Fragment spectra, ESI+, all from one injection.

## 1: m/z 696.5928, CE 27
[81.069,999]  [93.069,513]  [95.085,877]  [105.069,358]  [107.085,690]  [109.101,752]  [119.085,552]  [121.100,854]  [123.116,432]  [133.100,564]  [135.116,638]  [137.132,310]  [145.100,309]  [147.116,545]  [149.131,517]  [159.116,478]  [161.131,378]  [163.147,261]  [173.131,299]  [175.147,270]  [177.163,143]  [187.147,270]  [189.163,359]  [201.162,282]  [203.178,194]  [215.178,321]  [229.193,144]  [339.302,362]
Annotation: Ranked ion formulas (unconfirmed): C45H78NO4+ (score 0.54, explains 100%). If right, neutral C45H74O4, [M+NH4]+. Under C45H78NO4+: assigned ions: 339.302 C25H39+, 229.193 C17H25+, 215.178 C16H23+, 203.178 C15H23+, 201.162 C15H21+, 189.163 C14H21+, 187.147 C14H19+, 177.163 C13H21+, 175.147 C13H19+, 173.131 C13H17+, 163.147 C12H19+, 161.131 C12H17+, 159.116 C12H15+, 149.131 C11H17+, 147.116 C11H15+, 145.100 C11H13+, 137.132 C10H17+, 135.116 C10H15+, 133.100 C10H13+, 123.116 C9H15+, 121.100 C9H13+, 119.085 C9H11+, 109.101 C8H13+, 107.085 C8H11+, 105.069 C8H9+, 95.085 C7H11+, 93.069 C7H9+, 81.069 C6H9+. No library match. RT 773 s.

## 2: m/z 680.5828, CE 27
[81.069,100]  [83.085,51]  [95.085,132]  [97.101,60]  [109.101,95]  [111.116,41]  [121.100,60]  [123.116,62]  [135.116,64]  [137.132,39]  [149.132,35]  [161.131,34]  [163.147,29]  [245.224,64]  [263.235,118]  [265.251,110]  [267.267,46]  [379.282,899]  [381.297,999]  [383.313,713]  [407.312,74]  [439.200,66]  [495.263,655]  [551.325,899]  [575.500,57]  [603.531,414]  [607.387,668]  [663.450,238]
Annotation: C41H78NO6+; most likely C41H74O6 as [M+NH4]+. No structure assigned. RT 774 s.
Assigned peaks: m/z 81.069 C6H9+; m/z 83.085 C6H11+; m/z 95.085 C7H11+; m/z 97.101 C7H13+; m/z 109.101 C8H13+; m/z 111.116 C8H15+; m/z 121.100 C9H13+; m/z 123.116 C9H15+; m/z 135.116 C10H15+; m/z 245.224 C18H29+; m/z 263.235 C18H31O+; m/z 265.251 C18H33O+; m/z 267.267 C18H35O+; m/z 379.282 C23H39O4+; m/z 381.297 C23H41O4+; m/z 383.313 C23H43O4+; m/z 407.312 C25H43O4+; m/z 575.500 C37H67O4+; m/z 603.531 C39H71O4+

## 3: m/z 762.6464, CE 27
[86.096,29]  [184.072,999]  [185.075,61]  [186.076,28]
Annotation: Tentatively the lipid SM 37:1;O2 (C42H85N2O6P, [M+NH4]+). This ion alone may not settle the call. The spectrum may be mixed. RT 775 s.

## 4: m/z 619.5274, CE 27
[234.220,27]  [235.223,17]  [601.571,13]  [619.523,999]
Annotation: Ion formula C37H72NaO5+; adduct and structure open. This ion alone may not settle the call. RT 776 s.

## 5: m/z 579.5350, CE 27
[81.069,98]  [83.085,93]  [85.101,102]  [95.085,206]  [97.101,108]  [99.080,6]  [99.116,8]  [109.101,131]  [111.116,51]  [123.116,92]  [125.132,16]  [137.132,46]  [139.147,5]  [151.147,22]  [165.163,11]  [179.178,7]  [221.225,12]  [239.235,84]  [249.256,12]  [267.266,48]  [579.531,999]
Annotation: C37H71O4+; most likely C37H72O5 as [M+H-H2O]+. No structure assigned. RT 776 s.
Assigned peaks: m/z 81.069 C6H9+; m/z 83.085 C6H11+; m/z 85.101 C6H13+; m/z 95.085 C7H11+; m/z 97.101 C7H13+; m/z 109.101 C8H13+; m/z 111.116 C8H15+; m/z 123.116 C9H15+; m/z 125.132 C9H17+; m/z 137.132 C10H17+; m/z 151.147 C11H19+; m/z 165.163 C12H21+; m/z 221.225 C16H29+; m/z 239.235 C16H31O+; m/z 249.256 C18H33+; m/z 267.266 C18H35O+; m/z 579.531 C37H71O4+ (precursor)

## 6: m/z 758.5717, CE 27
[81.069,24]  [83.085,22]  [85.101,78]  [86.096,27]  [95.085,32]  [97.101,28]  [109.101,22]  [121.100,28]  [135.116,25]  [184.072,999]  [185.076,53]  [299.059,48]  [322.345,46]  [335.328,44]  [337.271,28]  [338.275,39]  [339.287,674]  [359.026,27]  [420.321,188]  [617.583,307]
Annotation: Probably PC 34:2, C42H80NO8P, as [M+H]+. The spectrum may be mixed. RT 776 s.
Assigned peaks: m/z 85.101 C6H13+; m/z 184.072 C5H15NO4P+; m/z 322.345 C22H44N+; m/z 335.328 C23H43O+; m/z 339.287 C21H39O3+; m/z 420.321 C22H47NO4P+; m/z 617.583 C41H77O3+

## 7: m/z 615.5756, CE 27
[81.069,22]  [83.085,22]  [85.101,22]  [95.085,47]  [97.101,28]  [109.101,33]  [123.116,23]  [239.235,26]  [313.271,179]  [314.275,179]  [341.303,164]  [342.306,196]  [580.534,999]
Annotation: Ion formula probably C37H76NO5+. RT 777 s.

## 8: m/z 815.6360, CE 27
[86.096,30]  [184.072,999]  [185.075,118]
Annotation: Probably PC 38:2, C46H88NO8P, as [M+H]+. The selected precursor is its M+1 isotope peak. RT 777 s.

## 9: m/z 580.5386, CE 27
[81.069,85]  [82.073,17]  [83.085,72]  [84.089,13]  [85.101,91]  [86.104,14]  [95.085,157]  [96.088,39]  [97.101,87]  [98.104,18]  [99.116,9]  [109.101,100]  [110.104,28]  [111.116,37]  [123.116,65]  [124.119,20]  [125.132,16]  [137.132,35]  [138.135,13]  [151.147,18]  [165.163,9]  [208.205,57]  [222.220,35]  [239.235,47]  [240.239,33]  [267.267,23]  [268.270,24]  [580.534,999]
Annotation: Ion formula probably C37H71O4+. RT 778 s.

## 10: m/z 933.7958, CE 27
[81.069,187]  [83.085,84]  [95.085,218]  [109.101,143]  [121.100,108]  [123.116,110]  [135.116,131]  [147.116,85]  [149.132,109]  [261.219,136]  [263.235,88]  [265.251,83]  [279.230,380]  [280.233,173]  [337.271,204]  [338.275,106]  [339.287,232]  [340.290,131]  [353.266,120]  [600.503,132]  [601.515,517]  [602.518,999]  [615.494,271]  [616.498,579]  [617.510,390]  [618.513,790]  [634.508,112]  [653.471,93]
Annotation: Ion formula probably C57H106NO8+. RT 778 s.

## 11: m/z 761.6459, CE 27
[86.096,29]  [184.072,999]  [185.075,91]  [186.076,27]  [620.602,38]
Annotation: C43H90N2O6P+; most likely C43H89N2O6P as [M+H]+. No structure assigned. This scan alone may not settle the call. RT 780 s.
Assigned peaks: m/z 184.072 C5H15NO4P+

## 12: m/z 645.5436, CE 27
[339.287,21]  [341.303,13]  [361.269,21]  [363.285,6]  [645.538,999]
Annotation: Ion formula probably C39H74NaO5+. RT 780 s.
Assigned peaks: m/z 341.303 C21H41O3+; m/z 361.269 C21H38NaO3+; m/z 645.538 C39H74NaO5+ (precursor)

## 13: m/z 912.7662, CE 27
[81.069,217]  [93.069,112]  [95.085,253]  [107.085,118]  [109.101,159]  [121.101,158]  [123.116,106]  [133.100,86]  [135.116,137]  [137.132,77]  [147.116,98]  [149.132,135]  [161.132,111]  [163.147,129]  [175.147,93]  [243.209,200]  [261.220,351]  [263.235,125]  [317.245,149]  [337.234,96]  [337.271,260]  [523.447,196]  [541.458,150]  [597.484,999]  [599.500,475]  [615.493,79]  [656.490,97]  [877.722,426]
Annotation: Ion formula probably C57H102NO7+. RT 780 s.
Assigned peaks: m/z 81.069 C6H9+; m/z 93.069 C7H9+; m/z 95.085 C7H11+; m/z 107.085 C8H11+; m/z 109.101 C8H13+; m/z 121.101 C9H13+; m/z 123.116 C9H15+; m/z 133.100 C10H13+; m/z 135.116 C10H15+; m/z 137.132 C10H17+; m/z 147.116 C11H15+; m/z 149.132 C11H17+; m/z 161.132 C12H17+; m/z 163.147 C12H19+; m/z 175.147 C13H19+; m/z 243.209 C18H27+; m/z 261.220 C18H29O+; m/z 263.235 C18H31O+; m/z 317.245 C21H33O2+; m/z 337.234 C20H33O4+; m/z 337.271 C21H37O3+; m/z 523.447 C36H59O2+; m/z 541.458 C36H61O3+; m/z 597.484 C39H65O4+; m/z 599.500 C39H67O4+; m/z 615.493 C39H67O5+; m/z 656.490 C40H66NO6+; m/z 877.722 C57H97O6+

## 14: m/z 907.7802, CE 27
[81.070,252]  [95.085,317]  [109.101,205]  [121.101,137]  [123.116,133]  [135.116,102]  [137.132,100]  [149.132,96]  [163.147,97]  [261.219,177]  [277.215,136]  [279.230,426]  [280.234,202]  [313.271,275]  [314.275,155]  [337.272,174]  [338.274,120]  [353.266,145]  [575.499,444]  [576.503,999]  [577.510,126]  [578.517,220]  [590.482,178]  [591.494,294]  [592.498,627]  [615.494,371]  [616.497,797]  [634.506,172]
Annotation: Ion formula C55H104NO8+; adduct and structure open. The selected precursor is its M+1 isotope peak. RT 780 s.

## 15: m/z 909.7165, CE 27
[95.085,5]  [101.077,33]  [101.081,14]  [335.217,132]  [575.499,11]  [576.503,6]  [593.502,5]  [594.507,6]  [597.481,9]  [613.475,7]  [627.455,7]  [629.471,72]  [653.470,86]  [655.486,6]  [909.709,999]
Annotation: Ion formula probably C55H98NaO8+. RT 780 s.
Assigned peaks: m/z 593.502 C35H70NaO5+; m/z 653.470 C39H66NaO6+; m/z 909.709 C55H98NaO8+ (precursor)

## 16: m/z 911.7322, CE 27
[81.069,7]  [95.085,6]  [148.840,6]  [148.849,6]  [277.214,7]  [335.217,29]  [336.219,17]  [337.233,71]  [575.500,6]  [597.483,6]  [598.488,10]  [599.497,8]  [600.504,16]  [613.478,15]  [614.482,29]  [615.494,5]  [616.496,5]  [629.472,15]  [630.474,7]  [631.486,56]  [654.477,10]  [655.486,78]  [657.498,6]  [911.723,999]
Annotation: Ion formula probably C55H100NaO8+. RT 781 s.
Assigned peaks: m/z 81.069 C6H9+; m/z 95.085 C7H11+; m/z 655.486 C39H68NaO6+; m/z 657.498 C39H70NaO6+; m/z 911.723 C55H100NaO8+ (precursor)

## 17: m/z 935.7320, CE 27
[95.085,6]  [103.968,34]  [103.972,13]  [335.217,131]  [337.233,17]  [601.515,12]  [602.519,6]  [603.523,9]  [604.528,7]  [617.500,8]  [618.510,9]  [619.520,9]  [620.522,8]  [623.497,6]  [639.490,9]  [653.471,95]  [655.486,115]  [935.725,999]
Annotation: Ion formula probably C57H100NaO8+. RT 781 s.
Assigned peaks: m/z 95.085 C7H11+; m/z 617.500 C35H69O8+; m/z 935.725 C57H100NaO8+ (precursor)

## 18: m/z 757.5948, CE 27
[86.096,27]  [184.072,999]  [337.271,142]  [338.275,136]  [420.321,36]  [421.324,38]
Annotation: Ion formula C43H83NO7P+; adduct and structure open. The selected precursor is its M+1 isotope peak. The spectrum may be mixed. RT 781 s.

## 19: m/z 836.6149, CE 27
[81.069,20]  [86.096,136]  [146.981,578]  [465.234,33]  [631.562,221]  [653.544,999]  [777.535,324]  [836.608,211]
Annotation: Probably PC 38:2, C46H88NO8P, as [M+Na]+. This ion alone may not settle the call. RT 782 s.
Assigned peaks: m/z 86.096 C5H12N+; m/z 146.981 C2H5NaO4P+; m/z 777.535 C43H79NaO8P+; m/z 836.608 C46H88NNaO8P+ (precursor)

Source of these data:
Species: Helicoverpa armigera
Instrument: Thermo Fusion Tribrid Orbitrap
Material: whole larvae
Treatment: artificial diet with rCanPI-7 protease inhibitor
Medium: artificial diet
Time: late response (48 h)
Method: positive mode
Sample: sample source: Late
Study: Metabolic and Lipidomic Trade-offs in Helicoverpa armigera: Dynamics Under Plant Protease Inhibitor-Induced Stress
